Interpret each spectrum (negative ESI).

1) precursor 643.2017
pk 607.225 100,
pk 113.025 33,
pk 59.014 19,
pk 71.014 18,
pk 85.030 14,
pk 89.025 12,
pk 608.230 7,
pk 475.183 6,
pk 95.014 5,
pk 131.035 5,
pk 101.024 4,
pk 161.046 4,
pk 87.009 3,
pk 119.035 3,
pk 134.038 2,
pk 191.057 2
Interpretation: Best ion formula, uncertain: C26H40ClO16-. CE 27.5.
Annotated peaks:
59.014 = C2H3O2-
71.014 = C3H3O2-
85.030 = C4H5O2-
89.025 = C3H5O3-
95.014 = C5H3O2-
101.024 = C4H5O3-
113.025 = C5H5O3-
131.035 = C5H7O4-
161.046 = C6H9O5-
475.183 = C21H31O12-
607.225 = C26H39O16- loss of HCl
Chance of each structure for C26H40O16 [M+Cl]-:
0.17 COc1cc(CCOC2OC(CO)C(O)C(OC3OC(C)C(O)C(O)C3OC3OCC(O)C(O)C3O)C2O)ccc1O
0.83 other

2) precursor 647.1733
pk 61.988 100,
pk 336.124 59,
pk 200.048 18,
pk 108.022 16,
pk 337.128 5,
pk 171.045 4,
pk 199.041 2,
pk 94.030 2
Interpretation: Ranked ion formulas (unconfirmed): C29H31N2O15- (94% of fragment height). CE 27.5.

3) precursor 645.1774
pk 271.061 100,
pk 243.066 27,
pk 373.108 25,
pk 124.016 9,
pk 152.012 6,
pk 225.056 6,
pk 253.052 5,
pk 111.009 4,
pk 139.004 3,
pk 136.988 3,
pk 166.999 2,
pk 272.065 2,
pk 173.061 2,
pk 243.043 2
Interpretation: Ranked ion formulas (unconfirmed): C38H29O10- (92% of fragment height). Top candidate: [M-H]- of C38H30O10. If C38H29O10-: peaks explained: 373.108 C23H17O5-, 271.061 C15H11O5-, 253.052 C15H9O4-, 243.066 C14H11O4-, 225.056 C14H9O3-, 111.009 C5H3O3-. CE 27.5.

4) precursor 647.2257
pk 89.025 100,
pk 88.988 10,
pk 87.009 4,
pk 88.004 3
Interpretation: By mass alone: 89.025 C3H5O3-. Commonly read as 89.025 (lactate), though other structures fit. Ranked ion formulas (unconfirmed): C34H35N2O11- (100% of fragment height). CE 27.5.

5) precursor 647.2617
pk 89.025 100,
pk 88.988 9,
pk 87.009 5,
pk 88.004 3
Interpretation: By mass alone: 89.025 C3H5O3-. Commonly read as 89.025 (lactate), though other structures fit. Ranked ion formulas (unconfirmed): C35H39N2O10- (95% of fragment height). CE 27.5.

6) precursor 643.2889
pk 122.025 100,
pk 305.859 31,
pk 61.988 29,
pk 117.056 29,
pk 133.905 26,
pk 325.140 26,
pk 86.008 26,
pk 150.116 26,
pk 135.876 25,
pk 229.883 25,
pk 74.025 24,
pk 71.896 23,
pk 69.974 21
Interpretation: By mass alone: 117.056 C5H9O3-, 74.025 C2H4NO2-. Commonly read as 74.025 (glycinate), though other structures fit. CE 27.5.

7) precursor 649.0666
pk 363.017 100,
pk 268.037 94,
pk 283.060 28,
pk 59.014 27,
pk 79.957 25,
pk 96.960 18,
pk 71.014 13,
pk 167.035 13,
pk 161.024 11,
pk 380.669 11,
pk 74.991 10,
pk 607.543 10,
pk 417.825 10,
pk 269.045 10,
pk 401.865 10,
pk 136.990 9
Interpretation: By mass alone: 71.014 C3H3O2-, 59.014 C2H3O2-. CE 27.5.

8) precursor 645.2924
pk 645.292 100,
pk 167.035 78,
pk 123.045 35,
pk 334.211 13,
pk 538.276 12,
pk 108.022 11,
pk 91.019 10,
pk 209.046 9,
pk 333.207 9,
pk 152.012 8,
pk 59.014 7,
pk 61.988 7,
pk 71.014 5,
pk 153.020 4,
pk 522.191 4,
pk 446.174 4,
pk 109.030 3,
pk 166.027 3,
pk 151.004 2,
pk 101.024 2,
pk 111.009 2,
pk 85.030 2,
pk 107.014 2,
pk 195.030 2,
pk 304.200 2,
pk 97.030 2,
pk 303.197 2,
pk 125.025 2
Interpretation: By mass alone: 123.045 C7H7O2-, 71.014 C3H3O2-, 59.014 C2H3O2-. CE 27.5.

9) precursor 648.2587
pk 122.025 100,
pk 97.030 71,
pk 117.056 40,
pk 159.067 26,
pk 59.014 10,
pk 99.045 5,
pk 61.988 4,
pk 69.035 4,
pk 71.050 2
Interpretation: By mass alone: 159.067 C7H11O4-, 117.056 C5H9O3-, 97.030 C5H5O2-, 59.014 C2H3O2-. CE 27.5.

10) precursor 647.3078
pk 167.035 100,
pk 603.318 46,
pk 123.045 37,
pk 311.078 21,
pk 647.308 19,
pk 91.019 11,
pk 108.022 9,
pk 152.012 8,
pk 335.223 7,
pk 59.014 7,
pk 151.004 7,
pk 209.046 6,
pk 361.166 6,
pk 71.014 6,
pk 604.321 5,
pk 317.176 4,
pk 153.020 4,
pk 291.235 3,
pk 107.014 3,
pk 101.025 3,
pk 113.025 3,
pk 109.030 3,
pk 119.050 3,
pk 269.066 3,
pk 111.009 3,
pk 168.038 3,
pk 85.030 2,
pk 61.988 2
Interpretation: Best ion formula, uncertain: C34H47O12-. CE 27.5.
Annotated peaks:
59.014 = C2H3O2-
71.014 = C3H3O2-
123.045 = C7H7O2-
167.035 = C8H7O4-
209.046 = C10H9O5-
311.078 = C14H15O8-
317.176 = C19H25O4-
335.223 = C20H31O4-
361.166 = C20H25O6-
603.318 = C33H47O10- loss of CO2
647.308 = precursor

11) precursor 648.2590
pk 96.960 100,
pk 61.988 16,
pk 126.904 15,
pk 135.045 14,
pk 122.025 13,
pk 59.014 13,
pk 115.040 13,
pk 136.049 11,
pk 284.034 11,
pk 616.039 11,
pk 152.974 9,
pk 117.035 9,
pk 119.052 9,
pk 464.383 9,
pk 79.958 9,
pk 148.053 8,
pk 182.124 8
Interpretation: By mass alone: 115.040 C5H7O3-, 59.014 C2H3O2-. CE 27.5.

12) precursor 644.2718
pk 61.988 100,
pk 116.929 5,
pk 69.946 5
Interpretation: Ranked ion formulas (unconfirmed): C33H42NO12- (53% of fragment height). CE 27.5.

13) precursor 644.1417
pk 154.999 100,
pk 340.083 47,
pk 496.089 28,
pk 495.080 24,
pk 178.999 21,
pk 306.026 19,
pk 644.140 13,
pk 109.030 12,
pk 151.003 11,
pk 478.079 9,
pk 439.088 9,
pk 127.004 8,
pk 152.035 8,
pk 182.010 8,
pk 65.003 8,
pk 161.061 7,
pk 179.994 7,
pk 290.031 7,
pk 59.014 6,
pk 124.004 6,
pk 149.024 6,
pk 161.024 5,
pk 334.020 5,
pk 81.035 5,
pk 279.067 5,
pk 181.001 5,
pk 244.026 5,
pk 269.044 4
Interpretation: Ranked ion formulas (unconfirmed): C33H26NO13- (100% of fragment height). Top candidate: [M-H]- of C33H27NO13. If C33H26NO13-: peaks explained: 496.089 C24H18NO11-, 478.079 C24H16NO10-, 439.088 C19H19O12-, 340.083 C18H14NO6-, 334.020 C14H8NO9-, 306.026 C13H8NO8-, 290.031 C13H8NO7-, 279.067 C17H11O4-, 182.010 C7H4NO5-, 161.061 C10H9O2-, 161.024 C9H5O3-, 152.035 C7H6NO3-, 149.024 C8H5O3-, 127.004 C5H3O4-, 109.030 C6H5O2-, 81.035 C5H5O-, 65.003 C4HO-, 59.014 C2H3O2-. CE 27.5.

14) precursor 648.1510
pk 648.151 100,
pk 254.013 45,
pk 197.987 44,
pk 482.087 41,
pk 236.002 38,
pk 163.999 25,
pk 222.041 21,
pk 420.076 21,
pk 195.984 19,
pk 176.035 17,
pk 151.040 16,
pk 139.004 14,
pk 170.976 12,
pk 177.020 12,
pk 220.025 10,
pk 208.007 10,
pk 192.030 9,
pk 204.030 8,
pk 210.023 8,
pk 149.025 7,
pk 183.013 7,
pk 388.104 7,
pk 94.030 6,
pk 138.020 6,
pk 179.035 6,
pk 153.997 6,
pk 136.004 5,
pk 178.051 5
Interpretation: By mass alone: 94.030 C5H4NO-. CE 27.5.

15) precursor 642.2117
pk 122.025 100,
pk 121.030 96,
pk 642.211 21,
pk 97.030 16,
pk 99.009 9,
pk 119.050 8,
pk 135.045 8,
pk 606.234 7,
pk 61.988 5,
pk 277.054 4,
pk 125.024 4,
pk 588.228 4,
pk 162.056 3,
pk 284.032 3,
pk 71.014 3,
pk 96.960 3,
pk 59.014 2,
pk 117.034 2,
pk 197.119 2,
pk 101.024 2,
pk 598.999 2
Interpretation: Best ion formula, uncertain: C33H37ClNO10-. CE 27.5.
Annotated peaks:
97.030 = C5H5O2-
99.009 = C4H3O3-
119.050 = C8H7O-
121.030 = C7H5O2-
122.025 = C6H4NO2-
135.045 = C8H7O2-
606.234 = C33H36NO10- loss of HCl
642.211 = precursor

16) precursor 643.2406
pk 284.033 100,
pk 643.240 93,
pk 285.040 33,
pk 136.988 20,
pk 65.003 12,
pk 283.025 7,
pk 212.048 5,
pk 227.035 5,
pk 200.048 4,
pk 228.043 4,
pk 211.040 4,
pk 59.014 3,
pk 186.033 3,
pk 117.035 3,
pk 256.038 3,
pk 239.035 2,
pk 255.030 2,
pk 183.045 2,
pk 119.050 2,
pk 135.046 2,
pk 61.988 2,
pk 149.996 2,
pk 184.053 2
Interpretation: Best ion formula, uncertain: C33H39O13-. CE 27.5.
Annotated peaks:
65.003 = C4HO-
227.035 = C13H7O4-
284.033 = C15H8O6-•
285.040 = C15H9O6-
643.240 = precursor

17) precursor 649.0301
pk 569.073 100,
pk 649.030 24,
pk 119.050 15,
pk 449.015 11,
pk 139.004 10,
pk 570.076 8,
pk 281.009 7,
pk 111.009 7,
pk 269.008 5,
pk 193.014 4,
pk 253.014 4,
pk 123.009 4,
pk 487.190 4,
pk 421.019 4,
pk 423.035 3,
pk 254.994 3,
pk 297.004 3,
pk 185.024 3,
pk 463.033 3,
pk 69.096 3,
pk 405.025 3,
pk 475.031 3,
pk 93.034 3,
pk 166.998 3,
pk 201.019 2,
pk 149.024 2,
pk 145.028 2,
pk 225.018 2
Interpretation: Best ion formula, uncertain: C30H17O15S-. CE 27.5.
Annotated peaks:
111.009 = C5H3O3-
193.014 = C9H5O5-
569.073 = C30H17O12- loss of SO3
649.030 = precursor

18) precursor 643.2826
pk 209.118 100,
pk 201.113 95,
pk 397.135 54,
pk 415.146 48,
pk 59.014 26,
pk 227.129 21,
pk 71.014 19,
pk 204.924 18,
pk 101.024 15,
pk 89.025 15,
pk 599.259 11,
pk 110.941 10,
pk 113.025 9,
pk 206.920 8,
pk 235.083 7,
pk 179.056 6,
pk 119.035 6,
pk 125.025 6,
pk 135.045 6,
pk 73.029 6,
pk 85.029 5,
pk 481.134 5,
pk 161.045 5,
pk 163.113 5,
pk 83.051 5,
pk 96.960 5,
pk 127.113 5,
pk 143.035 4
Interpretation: By mass alone: 125.025 C6H5O3-, 119.035 C4H7O4-, 113.025 C5H5O3-, 101.024 C4H5O3-, 89.025 C3H5O3-, 85.029 C4H5O2-, 73.029 C3H5O2-, 71.014 C3H3O2-, 59.014 C2H3O2-. Commonly read as 89.025 (lactate), though other structures fit. CE 27.5.

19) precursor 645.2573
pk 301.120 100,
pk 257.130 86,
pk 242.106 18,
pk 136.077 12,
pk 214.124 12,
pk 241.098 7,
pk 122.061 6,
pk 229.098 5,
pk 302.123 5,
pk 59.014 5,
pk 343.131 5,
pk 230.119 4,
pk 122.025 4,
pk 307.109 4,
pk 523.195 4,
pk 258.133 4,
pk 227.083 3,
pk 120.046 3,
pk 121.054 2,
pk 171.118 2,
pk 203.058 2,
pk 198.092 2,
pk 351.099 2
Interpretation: C34H37N4O9-; most likely C34H38N4O9 as [M-H]-. No structure assigned. CE 27.5.
Annotated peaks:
59.014 = C2H3O2-
122.025 = C6H4NO2-
122.061 = C7H8NO-
136.077 = C8H10NO-
214.124 = C14H16NO-
229.098 = C13H13N2O2-
230.119 = C14H16NO2-
241.098 = C14H13N2O2-
242.106 = C14H14N2O2-•
257.130 = C15H17N2O2-
301.120 = C16H17N2O4-
343.131 = C18H19N2O5-

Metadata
Organism listed for the study: Scutellaria barbata
Instrument: Q Exactive
Project: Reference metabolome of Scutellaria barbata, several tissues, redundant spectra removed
